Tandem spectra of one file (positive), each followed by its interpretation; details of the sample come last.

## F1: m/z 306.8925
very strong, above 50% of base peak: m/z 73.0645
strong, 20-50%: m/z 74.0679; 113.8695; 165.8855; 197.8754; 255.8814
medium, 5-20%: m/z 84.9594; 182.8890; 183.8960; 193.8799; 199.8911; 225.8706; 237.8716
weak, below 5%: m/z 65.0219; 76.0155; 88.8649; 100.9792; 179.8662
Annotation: Likely inorganic or metal-containing ion. Estimated probability 0.80. Retention time: 9.9 min.

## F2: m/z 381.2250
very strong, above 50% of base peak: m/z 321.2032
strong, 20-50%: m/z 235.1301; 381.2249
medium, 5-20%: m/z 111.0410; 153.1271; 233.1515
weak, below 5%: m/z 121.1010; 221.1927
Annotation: Tentative composition C19H34NaO6+. Estimated probability 0.89. Retention time: 9.9 min.
Peaks: 111.0410 C4H8NaO2+; 153.1271 C10H17O+; 233.1515 C13H22NaO2+; 235.1301 C12H20NaO3+; 321.2032 C17H30NaO4+ loss of C2H4O2; 381.2249 C19H34NaO6+ (precursor)

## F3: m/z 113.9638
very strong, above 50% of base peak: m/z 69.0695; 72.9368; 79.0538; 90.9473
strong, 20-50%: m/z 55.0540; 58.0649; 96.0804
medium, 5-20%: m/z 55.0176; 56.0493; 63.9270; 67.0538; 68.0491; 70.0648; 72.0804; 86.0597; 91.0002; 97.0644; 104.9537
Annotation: Unassigned. Retention time: 9.9 min.

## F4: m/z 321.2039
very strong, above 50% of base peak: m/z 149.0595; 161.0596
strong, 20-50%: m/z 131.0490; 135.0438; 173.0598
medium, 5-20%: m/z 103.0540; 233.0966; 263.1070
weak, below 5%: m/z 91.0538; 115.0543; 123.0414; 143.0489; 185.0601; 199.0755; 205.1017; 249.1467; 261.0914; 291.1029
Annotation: Small ions: 103.0540 C8H7+. Retention time: 10.0 min.

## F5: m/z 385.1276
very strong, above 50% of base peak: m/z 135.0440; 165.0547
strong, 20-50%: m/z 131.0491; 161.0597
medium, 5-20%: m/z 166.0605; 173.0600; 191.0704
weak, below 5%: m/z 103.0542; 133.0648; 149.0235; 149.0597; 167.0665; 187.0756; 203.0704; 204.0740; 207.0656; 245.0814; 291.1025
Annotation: [M+H]+ of C21H20O7; best candidate, uncertain: COc1cc(CC2C(=O)OCC2Cc2ccc3c(c2)OCO3)cc2c1OCO2. Likely class: Furanoid lignans. Estimated probability 0.63. Retention time: 10.0 min.
Peaks: 103.0542 C8H7+; 131.0491 C9H7O+; 133.0648 C9H9O+; 135.0440 C8H7O2+; 161.0597 C10H9O2+; 165.0547 C9H9O3+; 173.0600 C11H9O2+; 191.0704 C11H11O3+
Ranked candidates for C21H20O7 [M+H]+: COc1cc(CC2C(=O)OCC2Cc2ccc3c(c2)OCO3)cc2c1OCO2: 63%; not listed: 37%

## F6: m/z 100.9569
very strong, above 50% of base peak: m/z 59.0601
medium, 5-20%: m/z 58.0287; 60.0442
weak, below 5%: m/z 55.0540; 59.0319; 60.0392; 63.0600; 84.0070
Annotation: No confident match or formula. Retention time: 10.0 min.

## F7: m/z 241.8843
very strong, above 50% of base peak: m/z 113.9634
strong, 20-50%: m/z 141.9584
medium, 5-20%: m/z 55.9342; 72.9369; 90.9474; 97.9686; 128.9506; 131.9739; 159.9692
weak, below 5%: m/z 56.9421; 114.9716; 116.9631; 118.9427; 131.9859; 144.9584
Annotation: Likely inorganic or metal-containing ion. Estimated probability 0.80. Retention time: 10.0 min.

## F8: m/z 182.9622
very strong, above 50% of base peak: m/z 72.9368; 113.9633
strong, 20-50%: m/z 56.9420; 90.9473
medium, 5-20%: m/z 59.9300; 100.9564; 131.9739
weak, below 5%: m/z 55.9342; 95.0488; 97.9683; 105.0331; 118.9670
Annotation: Likely inorganic or metal-containing ion. Estimated probability 0.80. Retention time: 10.0 min.

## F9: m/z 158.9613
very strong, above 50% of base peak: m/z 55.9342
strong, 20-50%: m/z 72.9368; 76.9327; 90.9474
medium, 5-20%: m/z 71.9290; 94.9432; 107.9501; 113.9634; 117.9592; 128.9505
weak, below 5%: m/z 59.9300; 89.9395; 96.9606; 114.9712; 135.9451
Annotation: Likely inorganic or metal-containing ion. Estimated probability 0.80. Retention time: 10.0 min.

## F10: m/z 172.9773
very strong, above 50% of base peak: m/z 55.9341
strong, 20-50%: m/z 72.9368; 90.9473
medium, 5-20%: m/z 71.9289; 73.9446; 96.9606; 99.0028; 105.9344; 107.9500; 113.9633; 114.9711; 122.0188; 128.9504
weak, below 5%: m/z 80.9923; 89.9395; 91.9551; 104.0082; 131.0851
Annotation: Likely inorganic or metal-containing ion. Estimated probability 0.80. Retention time: 10.0 min.

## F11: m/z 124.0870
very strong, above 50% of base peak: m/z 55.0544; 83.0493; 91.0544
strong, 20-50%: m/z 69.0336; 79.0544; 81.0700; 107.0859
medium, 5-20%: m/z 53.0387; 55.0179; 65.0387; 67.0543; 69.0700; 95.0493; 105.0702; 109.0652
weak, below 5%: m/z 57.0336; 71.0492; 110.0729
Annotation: Likely formula C6H9N3 ([M+H]+, ion C6H10N3+). Retention time: 10.1 min.

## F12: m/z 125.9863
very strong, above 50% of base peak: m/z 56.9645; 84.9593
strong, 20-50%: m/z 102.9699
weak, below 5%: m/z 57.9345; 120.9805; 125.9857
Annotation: Probably not a sample metabolite as such: calcium adduct ion, CaC3H4NO2+. Estimated probability 0.65. Retention time: 10.1 min.

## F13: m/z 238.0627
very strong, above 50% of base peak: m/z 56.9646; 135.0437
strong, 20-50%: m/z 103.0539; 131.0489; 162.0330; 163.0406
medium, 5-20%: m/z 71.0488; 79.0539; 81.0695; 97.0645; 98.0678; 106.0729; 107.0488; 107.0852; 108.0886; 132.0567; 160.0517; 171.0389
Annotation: Small ions: 107.0852 C8H11+, 107.0488 C7H7O+, 103.0539 C8H7+, 97.0645 C6H9O+, 81.0695 C6H9+, 79.0539 C6H7+, 71.0488 C4H7O+. Retention time: 10.1 min.

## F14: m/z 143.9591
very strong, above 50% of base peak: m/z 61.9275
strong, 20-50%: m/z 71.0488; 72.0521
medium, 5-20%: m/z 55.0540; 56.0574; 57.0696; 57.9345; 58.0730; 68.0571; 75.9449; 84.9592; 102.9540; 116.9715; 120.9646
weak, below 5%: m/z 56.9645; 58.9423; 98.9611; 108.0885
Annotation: Likely inorganic or metal-containing ion. This scan alone may not settle the call. Estimated probability 0.78. Retention time: 10.1 min.

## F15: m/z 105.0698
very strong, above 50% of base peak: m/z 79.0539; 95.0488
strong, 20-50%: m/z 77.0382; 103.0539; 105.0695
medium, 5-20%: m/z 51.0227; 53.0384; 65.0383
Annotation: Ion formula C8H9+; adduct and structure open. Retention time: 10.1 min.

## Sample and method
Sample origin: Piper nigrum
Method: Orbitrap ID-X, LC-MS/MS
Data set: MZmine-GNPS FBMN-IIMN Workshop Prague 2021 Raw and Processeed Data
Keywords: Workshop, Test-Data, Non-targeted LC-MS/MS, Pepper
